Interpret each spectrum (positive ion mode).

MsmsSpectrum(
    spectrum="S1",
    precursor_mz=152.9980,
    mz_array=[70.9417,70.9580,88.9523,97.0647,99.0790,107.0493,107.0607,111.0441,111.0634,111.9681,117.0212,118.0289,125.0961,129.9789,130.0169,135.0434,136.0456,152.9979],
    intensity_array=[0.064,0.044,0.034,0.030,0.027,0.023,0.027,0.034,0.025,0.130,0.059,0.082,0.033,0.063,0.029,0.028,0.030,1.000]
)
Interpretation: Mass differences fit HCl to 117.0212. No formula scored well. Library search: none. Retention 484 s.

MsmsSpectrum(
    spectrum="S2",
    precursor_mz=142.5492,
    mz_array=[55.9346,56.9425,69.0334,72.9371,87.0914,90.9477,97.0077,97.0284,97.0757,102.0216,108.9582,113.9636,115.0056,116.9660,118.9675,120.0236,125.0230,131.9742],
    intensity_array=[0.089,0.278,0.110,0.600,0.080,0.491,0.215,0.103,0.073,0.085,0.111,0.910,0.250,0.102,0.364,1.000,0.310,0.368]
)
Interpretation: Likely inorganic or metal-containing ion. Estimated probability 0.80. Retention 497 s.

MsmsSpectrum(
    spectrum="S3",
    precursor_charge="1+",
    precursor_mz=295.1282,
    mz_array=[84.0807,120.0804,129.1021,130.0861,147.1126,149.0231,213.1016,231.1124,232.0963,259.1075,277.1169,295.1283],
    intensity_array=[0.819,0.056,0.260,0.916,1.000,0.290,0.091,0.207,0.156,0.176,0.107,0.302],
    ann=["C5H10N+","C8H10N+","C6H13N2O+","C6H12NO2+","C6H15N2O2+","C8H5O3+","C13H13N2O+ (loss of CH6O4)","C13H15N2O2+ (loss of CH2O2 + H2O)","C13H14NO3+ (loss of CH5NO2)","C14H15N2O3+ (loss of 2 H2O)","C14H17N2O4+ (loss of H2O)","precursor"]
)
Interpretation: Tentatively 2-[(5-amino-1-carboxypentyl)carbamoyl]benzoic acid, NCCCCC(NC(=O)c1ccccc1C(=O)O)C(=O)O or a related isomer (C14H18N2O5, [M+H]+). Estimated probability 0.50. Retention 457 s.
Ranked candidates for C14H18N2O5 [M+H]+: 2-[(5-amino-1-carboxypentyl)carbamoyl]benzoic acid, NCCCCC(NC(=O)c1ccccc1C(=O)O)C(=O)O, p=0.28 | 2-[[(5S)-5-amino-5-carboxypentyl]carbamoyl]benzoic acid, NC(CCCCNC(=O)c1ccccc1C(=O)O)C(=O)O, p=0.13 | other, p=0.59

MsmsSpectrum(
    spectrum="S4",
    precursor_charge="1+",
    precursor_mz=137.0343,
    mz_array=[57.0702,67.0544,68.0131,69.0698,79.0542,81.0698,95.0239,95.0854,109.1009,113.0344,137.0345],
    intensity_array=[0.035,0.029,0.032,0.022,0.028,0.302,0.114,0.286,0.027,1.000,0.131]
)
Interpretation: Best ion formula, uncertain: C6H5N2O2+. Retention 479 s.

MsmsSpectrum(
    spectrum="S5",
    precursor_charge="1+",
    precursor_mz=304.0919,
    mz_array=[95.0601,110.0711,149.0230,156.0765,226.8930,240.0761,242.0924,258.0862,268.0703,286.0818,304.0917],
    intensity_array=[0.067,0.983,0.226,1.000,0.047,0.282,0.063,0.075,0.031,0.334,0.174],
    ann=["C5H7N2+","C5H8N3+","C8H5O3+","C6H10N3O2+","","C13H10N3O2+ (loss of CH2O2 + H2O)","C13H12N3O2+ (loss of CH2O3)","C13H12N3O3+ (loss of CH2O2)","","C14H12N3O4+ (loss of H2O)","precursor"]
)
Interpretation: [M+H]+ of C14H13N3O5; best candidate, uncertain: O=C(O)c1ccccc1C(=O)NC(Cc1cnc[nH]1)C(=O)O. Estimated probability 0.57. Retention 434 s.
Ranked candidates for C14H13N3O5 [M+H]+: O=C(O)c1ccccc1C(=O)NC(Cc1cnc[nH]1)C(=O)O, p=0.57 | other, p=0.43

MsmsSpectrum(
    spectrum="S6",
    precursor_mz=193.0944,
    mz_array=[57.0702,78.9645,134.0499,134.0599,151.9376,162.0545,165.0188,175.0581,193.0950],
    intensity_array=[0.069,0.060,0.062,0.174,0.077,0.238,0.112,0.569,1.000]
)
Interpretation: Composition C8H14N2NaO2+; not identified further. This ion alone may not settle the call. Retention 475 s.

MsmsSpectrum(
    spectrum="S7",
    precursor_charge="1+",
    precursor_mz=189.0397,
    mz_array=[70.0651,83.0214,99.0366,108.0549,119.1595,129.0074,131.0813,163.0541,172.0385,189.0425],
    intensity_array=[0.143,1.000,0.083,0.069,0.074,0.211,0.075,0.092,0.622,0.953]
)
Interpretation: No formula scored well. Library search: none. Retention 490 s.

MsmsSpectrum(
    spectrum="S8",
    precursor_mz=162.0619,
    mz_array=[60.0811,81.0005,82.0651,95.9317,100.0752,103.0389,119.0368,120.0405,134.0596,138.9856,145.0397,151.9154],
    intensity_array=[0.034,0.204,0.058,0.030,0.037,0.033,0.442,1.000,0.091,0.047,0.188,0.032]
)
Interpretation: Best ion formula, uncertain: C5H10ClN4+. The selected precursor is its M+1 isotope peak. Retention 462 s.

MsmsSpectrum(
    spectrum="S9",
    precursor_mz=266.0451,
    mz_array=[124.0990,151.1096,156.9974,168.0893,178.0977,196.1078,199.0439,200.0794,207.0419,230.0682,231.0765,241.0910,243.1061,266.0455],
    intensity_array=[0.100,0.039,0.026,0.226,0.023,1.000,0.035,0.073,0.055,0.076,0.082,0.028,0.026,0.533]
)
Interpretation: Best ion formula, uncertain: C10H13NNaO4S+. This ion alone may not settle the call. Some main peaks are unassigned, so the spectrum may be mixed. Retention 491 s.

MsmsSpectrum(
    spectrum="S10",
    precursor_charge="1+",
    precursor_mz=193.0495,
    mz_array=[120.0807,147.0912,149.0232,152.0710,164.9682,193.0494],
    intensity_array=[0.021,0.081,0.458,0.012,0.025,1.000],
    ann=["","","C8H5O3+ (loss of C2H4O)","","","precursor"]
)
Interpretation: Best ion formula, uncertain: C10H9O4+. Estimated probability 0.74. Retention 486 s.
Ranked candidates for C10H8O4 [M+H]+: 6-ethenoxy-3-hydroxy-3H-2-benzofuran-1-one, C=COc1ccc2c(c1)C(=O)OC2O, p=0.14 | 5-hydroxy-4-methoxy-1-benzofuran-2-carbaldehyde, COc1c(O)ccc2oc(C=O)cc12, p=0.06 | other, p=0.80

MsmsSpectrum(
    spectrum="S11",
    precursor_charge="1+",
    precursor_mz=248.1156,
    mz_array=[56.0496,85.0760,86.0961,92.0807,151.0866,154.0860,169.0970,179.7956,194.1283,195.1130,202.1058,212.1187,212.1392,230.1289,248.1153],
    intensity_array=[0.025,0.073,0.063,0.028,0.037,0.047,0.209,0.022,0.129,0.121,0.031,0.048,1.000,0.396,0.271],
    ann=["","C4H9N2+","C5H12N+","","","C8H12NO2+ (loss of C2H7ClN2)","C8H13N2O2+ (loss of C2H6ClN)","","C10H16N3O+ (loss of H3ClO)","","","","C10H18N3O2+ (loss of HCl)","","precursor"]
)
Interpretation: Likely formula C10H18ClN3O2 ([M+H]+, ion C10H19ClN3O2+). This ion alone may not settle the call. Estimated probability 0.76. Retention 495 s.

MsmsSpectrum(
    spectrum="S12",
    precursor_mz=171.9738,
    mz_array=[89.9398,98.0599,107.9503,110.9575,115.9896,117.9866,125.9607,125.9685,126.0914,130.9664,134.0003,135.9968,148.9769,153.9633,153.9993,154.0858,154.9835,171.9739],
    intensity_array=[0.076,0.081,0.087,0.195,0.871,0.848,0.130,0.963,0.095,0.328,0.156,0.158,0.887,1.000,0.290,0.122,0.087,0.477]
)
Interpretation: Mass differences fit H2O to 153.9633, HCl to 135.9968, CH2O2 to 125.9685. No formula scored well. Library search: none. Retention 435 s.

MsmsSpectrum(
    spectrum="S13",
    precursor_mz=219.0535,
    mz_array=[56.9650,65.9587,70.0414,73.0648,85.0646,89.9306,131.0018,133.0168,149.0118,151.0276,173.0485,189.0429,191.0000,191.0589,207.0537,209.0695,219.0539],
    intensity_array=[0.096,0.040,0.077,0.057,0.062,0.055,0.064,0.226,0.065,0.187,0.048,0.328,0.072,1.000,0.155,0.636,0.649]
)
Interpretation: Reads as calcium adduct ion (CaC7H15O5+). Estimated probability 0.92. Retention 482 s.

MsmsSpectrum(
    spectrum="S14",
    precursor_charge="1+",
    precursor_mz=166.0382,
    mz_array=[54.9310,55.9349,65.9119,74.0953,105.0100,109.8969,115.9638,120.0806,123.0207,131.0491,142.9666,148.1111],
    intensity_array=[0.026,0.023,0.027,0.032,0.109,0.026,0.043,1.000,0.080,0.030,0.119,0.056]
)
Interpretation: No formula scored well. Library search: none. Retention 492 s.

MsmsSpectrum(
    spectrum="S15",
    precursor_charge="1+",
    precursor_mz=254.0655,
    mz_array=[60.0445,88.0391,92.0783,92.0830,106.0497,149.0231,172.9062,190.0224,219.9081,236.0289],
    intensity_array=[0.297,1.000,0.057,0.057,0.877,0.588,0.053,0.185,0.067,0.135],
    ann=["C2H6NO+","C3H6NO2+","","","C3H8NO3+","C8H5O3+","","","",""]
)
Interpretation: [M+H]+ of C11H11NO6; best candidate, uncertain: 2-[(2S)-2-amino-2-carboxyethoxy]carbonylbenzoic acid, NC(COC(=O)c1ccccc1C(=O)O)C(=O)O. Estimated probability 0.60. Retention 463 s.
Ranked candidates for C11H11NO6 [M+H]+: 2-[(2S)-2-amino-2-carboxyethoxy]carbonylbenzoic acid, NC(COC(=O)c1ccccc1C(=O)O)C(=O)O, p=0.60 | 2-[[(1S)-1-carboxy-2-hydroxyethyl]carbamoyl]benzoic acid, O=C(O)c1ccccc1C(=O)NC(CO)C(=O)O, p=0.03 | other, p=0.37

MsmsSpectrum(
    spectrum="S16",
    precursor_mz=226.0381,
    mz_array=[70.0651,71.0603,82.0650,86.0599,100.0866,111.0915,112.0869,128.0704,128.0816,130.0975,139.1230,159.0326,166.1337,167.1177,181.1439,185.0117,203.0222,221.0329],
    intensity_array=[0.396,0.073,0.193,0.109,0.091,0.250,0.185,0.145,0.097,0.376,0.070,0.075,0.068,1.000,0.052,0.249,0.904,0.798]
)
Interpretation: By mass alone: 128.0704 C6H10NO2+, 86.0599 C4H8NO+, 82.0650 C5H8N+, 71.0603 C3H7N2+, 70.0651 C4H8N+. Often a marker: 70.0651 (proline immonium); isomers are possible. No formula scored well. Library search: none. Retention 491 s.

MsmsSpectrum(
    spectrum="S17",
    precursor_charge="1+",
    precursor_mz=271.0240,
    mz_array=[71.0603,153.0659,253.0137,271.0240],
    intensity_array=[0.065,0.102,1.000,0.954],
    ann=["","","C9H10NaO5S+ (loss of H2O)","precursor"]
)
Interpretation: Best ion formula, uncertain: C9H12NaO6S+. This ion alone may not settle the call. Estimated probability 0.89. Retention 441 s.

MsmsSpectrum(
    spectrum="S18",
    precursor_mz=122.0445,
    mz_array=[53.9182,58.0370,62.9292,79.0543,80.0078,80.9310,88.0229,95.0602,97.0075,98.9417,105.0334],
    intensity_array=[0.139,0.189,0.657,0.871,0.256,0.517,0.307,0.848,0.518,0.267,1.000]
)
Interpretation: No formula scored well. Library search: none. Retention 494 s.

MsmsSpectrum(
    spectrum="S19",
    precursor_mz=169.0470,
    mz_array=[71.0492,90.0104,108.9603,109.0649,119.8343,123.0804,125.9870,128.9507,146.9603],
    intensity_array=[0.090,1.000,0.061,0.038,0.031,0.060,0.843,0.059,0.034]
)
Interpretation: Best ion formula, uncertain: C6H10NaO4+. This ion alone may not settle the call. Retention 496 s.

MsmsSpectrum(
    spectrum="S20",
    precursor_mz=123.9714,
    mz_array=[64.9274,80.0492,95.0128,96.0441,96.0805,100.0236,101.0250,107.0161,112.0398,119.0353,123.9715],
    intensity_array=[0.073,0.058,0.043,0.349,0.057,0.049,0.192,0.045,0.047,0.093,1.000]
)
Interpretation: No formula scored well. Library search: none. Retention 435 s.

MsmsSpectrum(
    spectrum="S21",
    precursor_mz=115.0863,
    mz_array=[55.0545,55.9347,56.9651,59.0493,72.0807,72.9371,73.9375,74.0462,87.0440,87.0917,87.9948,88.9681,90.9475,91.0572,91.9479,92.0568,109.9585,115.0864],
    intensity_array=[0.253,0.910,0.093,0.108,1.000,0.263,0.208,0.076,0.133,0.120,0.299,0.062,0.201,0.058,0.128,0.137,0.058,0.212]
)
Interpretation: Composition C5H11N2O+; not identified further. Retention 481 s.

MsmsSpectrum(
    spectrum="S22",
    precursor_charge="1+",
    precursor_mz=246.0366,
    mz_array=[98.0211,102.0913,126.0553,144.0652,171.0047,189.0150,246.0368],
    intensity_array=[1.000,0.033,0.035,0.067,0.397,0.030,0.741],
    ann=["C2H5NNaO2+","","","","","","precursor"]
)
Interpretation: Likely formula C10H9NO5 ([M+Na]+, ion C10H9NNaO5+). Estimated probability 0.87. Retention 481 s.
Ranked candidates for C10H9NO5 [M+Na]+: 2-(methylcarbamoyloxycarbonyl)benzoic acid, CNC(=O)OC(=O)c1ccccc1C(=O)O, p=0.09 | NC(=O)COC(=O)c1ccccc1C(=O)O (in silico), p=0.09 | 2-(2-carboxyacetamido)benzoic acid, O=C(O)CC(=O)Nc1ccccc1C(=O)O, p=0.07 | other, p=0.75

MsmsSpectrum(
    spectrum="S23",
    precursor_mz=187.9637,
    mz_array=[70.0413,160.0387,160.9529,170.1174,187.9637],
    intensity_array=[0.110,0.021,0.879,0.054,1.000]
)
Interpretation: Mass differences fit HCN to 160.9529. No formula scored well. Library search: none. Retention 482 s.

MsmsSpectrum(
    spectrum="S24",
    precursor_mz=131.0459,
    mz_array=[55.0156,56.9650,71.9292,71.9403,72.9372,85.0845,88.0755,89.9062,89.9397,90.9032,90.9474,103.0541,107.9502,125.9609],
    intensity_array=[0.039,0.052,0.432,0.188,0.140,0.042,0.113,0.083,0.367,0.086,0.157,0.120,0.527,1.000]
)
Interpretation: Likely inorganic or metal-containing ion. Estimated probability 0.80. Retention 475 s.

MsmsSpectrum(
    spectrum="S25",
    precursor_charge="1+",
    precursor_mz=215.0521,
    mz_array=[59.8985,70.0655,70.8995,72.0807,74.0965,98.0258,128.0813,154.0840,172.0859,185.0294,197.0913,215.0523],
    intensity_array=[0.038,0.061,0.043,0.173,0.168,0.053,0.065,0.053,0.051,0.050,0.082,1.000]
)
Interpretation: No formula scored well. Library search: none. Retention 428 s.

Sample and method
Organism or sample type: Homo sapiens
Run details: material: serum (reference material SRM 909c); method: LC-MS/MS positive, data-dependent MS2 setting IE2
Study: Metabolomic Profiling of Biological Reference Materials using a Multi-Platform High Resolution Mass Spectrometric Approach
